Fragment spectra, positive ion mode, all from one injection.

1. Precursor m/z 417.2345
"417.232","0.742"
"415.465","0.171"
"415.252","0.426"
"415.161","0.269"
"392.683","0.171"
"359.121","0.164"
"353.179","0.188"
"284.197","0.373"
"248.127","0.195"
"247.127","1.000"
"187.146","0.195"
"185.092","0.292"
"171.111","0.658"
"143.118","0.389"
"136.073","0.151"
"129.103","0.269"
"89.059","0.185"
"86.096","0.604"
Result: Small ions: 129.103 C6H13N2O+, 86.096 C5H12N+. Often a marker: 86.096 (leucine or isoleucine immonium); isomers are possible. Observed at 2.0 min.

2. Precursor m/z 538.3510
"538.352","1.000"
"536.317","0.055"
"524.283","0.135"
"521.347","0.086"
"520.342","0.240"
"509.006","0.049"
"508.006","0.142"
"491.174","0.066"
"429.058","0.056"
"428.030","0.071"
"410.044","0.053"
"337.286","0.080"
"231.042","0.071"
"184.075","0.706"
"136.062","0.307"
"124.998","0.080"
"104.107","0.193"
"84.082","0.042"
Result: Neutral losses: H2O to 520.342. Probably LPC 18:1;O, C26H52NO8P, as [M+H]+. (p = 0.71). Observed at 3.1 min.

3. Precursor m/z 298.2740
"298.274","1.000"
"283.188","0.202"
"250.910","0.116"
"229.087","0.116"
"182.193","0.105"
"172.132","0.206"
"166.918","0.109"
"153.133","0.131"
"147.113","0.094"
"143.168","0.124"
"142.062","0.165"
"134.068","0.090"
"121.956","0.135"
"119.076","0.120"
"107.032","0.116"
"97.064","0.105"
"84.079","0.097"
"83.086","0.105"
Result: Assigned ions: 97.064 C6H9O+, 83.086 C6H11+. Best ion formula, uncertain: C18H36NO2+. Observed at 3.0 min.

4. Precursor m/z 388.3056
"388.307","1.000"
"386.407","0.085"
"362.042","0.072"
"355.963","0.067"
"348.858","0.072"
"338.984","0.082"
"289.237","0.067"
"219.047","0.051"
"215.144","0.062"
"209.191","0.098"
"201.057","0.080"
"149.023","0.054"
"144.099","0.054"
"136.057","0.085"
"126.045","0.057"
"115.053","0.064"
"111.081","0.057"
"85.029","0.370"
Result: Best ion formula, uncertain: C21H42NO5+. Observed at 3.3 min.

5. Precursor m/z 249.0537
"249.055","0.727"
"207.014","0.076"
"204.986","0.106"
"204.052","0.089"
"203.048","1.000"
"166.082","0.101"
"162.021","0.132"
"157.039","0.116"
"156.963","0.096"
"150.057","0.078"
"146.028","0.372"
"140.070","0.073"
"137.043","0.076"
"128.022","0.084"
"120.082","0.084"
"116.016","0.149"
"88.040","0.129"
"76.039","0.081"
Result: Neutral losses: CH2O2 to 203.048. Small ions: 120.082 C8H10N+, 88.040 C3H6NO2+, 76.039 C2H6NO2+. Observed at 0.9 min.

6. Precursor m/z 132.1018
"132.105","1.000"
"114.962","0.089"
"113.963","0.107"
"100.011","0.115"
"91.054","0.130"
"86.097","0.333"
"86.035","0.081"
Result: Neutral losses: CH2O2 to 86.097. Small ions: 86.097 C5H12N+. Often a marker: 86.097 (leucine or isoleucine immonium); isomers are possible. Observed at 3.6 min.

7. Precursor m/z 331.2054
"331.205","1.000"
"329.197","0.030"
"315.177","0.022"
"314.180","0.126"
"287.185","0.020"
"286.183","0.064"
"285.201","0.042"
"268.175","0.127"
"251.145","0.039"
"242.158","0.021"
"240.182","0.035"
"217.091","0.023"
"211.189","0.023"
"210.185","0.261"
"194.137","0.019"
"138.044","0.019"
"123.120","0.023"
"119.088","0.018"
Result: Neutral losses: NH3 to 314.180, CH3NO to 286.183, CH2O2 to 285.201. Observed at 2.4 min.

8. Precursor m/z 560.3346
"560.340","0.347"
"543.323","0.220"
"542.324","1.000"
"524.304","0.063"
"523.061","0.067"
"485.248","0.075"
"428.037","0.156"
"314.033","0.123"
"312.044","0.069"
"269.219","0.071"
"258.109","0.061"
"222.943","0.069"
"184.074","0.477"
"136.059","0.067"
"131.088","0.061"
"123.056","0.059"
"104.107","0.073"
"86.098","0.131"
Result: Neutral losses: H2O to 542.324. Fragments: 542.324 C28H49NO7P+, 184.074 C5H15NO4P+, 104.107 C5H14NO+. Best ion formula, uncertain: C28H51NO8P+. (p = 0.77). Observed at 3.1 min.
Structure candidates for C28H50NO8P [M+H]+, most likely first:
- C=CCCCCC(C)CCCC=CC#CCCC(OC)C(=O)OCC(O)COP(=O)([O-])OCC[N+](C)(C)C (0.22)
- other (0.78)

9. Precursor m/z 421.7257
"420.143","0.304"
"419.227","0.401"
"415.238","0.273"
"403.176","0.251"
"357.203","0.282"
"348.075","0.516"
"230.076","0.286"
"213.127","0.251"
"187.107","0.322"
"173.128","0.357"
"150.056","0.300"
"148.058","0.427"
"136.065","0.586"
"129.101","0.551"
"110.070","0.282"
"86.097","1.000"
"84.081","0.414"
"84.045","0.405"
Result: Small ions: 86.097 C5H12N+, 84.081 C5H10N+, 84.045 C4H6NO+. Often a marker: 86.097 (leucine or isoleucine immonium), 84.081 (lysine or pipecolate immonium), 84.045 (glutamate or glutamine fragment); isomers are possible. Observed at 1.9 min.

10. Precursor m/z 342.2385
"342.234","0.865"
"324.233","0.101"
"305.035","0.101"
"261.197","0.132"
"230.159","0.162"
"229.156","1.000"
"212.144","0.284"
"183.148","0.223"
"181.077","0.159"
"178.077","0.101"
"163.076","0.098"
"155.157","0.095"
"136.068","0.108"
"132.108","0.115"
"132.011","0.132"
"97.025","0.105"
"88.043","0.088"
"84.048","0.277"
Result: Ranked ion formulas (unconfirmed): C17H32N3O4+ (score 0.10, explains 41%). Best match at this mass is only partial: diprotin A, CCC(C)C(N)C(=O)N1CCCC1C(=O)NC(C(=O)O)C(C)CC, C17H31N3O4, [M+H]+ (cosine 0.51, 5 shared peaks). Observed at 2.1 min.

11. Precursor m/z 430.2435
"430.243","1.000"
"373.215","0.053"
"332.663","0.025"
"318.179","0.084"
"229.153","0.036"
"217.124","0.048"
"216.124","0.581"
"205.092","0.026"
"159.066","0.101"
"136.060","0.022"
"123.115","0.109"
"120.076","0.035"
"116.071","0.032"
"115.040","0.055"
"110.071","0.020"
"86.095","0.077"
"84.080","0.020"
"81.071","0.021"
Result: Assigned ions: 216.124 C10H18NO4+, 159.066 C7H11O4+, 116.071 C5H10NO2+, 115.040 C5H7O3+. Best ion formula, uncertain: C21H36NO8+. (p = 0.55). Observed at 2.2 min.

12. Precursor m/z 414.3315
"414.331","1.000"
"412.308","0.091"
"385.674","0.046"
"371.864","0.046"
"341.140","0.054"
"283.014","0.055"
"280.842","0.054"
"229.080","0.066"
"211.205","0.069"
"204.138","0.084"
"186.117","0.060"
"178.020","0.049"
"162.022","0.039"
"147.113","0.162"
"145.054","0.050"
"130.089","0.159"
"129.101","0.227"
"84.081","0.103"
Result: Small ions: 147.113 C6H15N2O2+, 84.081 C5H10N+. Often a marker: 84.081 (lysine or pipecolate immonium); isomers are possible. Observed at 3.2 min.

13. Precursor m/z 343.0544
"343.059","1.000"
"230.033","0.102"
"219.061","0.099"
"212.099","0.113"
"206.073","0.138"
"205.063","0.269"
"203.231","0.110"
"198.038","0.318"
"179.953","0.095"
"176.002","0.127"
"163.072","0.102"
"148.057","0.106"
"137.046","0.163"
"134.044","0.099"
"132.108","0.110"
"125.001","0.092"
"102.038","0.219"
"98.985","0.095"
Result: No annotation. Observed at 0.4 min.

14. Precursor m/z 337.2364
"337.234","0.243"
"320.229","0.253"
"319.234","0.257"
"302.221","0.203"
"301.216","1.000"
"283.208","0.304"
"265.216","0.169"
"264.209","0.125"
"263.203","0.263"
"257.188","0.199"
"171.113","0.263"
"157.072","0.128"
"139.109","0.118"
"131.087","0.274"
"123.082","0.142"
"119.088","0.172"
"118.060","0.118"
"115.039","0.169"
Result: Neutral losses: 2 H2O to 301.216. Fragments: 301.216 C20H29O2+, 265.216 C17H29O2+, 115.039 C5H7O3+. Best ion formula, uncertain: C20H33O4+. Observed at 2.8 min.

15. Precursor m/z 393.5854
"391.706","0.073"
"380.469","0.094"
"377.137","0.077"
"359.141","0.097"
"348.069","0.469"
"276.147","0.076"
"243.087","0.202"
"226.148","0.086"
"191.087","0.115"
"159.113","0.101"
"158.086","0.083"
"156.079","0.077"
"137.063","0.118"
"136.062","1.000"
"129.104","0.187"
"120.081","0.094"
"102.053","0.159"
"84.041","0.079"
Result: Small ions: 120.081 C8H10N+. Observed at 1.9 min.

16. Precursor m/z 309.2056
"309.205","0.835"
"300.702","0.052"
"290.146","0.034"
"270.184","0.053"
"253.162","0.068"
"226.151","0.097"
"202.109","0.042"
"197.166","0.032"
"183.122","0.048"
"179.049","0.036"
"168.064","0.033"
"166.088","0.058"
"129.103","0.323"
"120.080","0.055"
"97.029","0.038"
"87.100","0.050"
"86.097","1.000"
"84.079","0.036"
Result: Small ions: 120.080 C8H10N+, 86.097 C5H12N+. Often a marker: 86.097 (leucine or isoleucine immonium); isomers are possible. Observed at 2.2 min.

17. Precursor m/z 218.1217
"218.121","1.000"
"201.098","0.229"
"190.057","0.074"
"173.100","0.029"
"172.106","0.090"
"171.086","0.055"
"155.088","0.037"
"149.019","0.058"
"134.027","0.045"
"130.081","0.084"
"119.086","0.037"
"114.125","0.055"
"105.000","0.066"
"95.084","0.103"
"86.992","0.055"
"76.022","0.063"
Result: Neutral losses: CH3NO to 173.100. Best ion formula, uncertain: C10H20NO2S+. This spectrum alone may not be enough to confirm it. Observed at 2.4 min.

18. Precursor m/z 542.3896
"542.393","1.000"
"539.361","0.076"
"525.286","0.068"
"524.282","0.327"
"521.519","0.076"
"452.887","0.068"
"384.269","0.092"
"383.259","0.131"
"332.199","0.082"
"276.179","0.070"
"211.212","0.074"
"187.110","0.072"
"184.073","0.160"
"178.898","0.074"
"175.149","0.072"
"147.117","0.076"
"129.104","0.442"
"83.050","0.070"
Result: Small ions: 147.117 C11H15+, 83.050 C5H7O+. Observed at 3.1 min.

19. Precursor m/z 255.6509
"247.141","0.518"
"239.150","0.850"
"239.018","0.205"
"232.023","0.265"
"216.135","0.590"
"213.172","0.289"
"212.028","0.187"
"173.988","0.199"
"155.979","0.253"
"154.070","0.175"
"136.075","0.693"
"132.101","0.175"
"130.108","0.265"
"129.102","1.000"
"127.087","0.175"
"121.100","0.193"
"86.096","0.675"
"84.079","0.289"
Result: Not annotated. Observed at 1.8 min.

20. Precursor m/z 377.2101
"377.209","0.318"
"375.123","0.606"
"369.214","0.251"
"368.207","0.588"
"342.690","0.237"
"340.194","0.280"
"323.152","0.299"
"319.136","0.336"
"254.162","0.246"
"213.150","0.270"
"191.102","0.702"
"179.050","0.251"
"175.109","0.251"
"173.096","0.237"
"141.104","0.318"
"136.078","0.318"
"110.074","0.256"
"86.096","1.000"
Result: Small ions: 86.096 C5H12N+. Often a marker: 86.096 (leucine or isoleucine immonium); isomers are possible. Observed at 1.9 min.

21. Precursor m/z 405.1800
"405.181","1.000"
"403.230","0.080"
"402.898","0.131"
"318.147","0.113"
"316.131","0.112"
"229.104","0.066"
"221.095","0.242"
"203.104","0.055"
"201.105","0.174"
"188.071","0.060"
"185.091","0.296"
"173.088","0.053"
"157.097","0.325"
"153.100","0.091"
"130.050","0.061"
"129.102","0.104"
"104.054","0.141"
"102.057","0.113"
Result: Small ions: 130.050 C5H8NO3+. Observed at 1.7 min.

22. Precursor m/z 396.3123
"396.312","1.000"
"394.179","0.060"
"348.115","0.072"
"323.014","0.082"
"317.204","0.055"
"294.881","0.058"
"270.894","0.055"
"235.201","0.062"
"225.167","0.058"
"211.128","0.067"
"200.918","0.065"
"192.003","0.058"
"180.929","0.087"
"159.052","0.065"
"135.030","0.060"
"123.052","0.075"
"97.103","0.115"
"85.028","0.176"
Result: Best ion formula, uncertain: C23H42NO4+. A better scan would help confirm this. Observed at 3.7 min.

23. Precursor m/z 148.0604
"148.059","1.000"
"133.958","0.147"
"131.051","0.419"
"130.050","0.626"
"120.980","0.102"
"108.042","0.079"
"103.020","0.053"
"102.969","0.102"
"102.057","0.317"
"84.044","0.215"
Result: Neutral losses: H2O to 130.050, CH2O2 + H2O to 84.044. Small ions: 130.050 C5H8NO3+, 84.044 C4H6NO+. Often a marker: 84.044 (glutamate or glutamine fragment); isomers are possible. Observed at 0.8 min.

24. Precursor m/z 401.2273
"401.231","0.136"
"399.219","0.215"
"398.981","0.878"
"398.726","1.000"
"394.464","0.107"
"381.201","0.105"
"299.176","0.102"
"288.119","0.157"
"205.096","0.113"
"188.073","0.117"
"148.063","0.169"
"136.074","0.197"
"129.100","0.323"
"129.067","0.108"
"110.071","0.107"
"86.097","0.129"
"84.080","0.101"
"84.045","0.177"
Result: Small ions: 110.071 C5H8N3+, 86.097 C5H12N+, 84.045 C4H6NO+. Often a marker: 84.045 (glutamate or glutamine fragment); isomers are possible. Observed at 1.8 min.

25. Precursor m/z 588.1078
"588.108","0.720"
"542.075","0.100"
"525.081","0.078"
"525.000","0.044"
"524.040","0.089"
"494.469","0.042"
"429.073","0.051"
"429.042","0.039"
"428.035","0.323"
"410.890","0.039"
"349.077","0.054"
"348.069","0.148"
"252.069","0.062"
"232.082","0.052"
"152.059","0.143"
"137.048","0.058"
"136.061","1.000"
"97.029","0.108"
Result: Fragment formulas: 525.081 C16H23N4O12P2+, 97.029 C5H5O2+. Best ion formula, uncertain: C17H28N5O14P2+. (p = 0.58). Observed at 1.5 min.
Structure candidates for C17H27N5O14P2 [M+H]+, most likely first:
- Nc1ncnc2c1ncn2C1OC(COP(=O)(O)CP(=O)(O)OC2OC(CO)C(O)C(O)C2O)C(O)C1O (0.37)
- Nc1ncnc2c1ncn2C1OC(COP(=O)(O)OP(=O)(O)OC2CC(CO)C(O)C(O)C2O)C(O)C1O (0.07)
- CCOC1OC(COP(=O)(O)OP(=O)(O)OCC2OC(n3cnc4c(N)ncnc43)C(O)C2O)C(O)C1O (0.03)
- other (0.53)

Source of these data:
Organism: Mus musculus
Acquired on: maXis
Title: CalTech murine model autism study
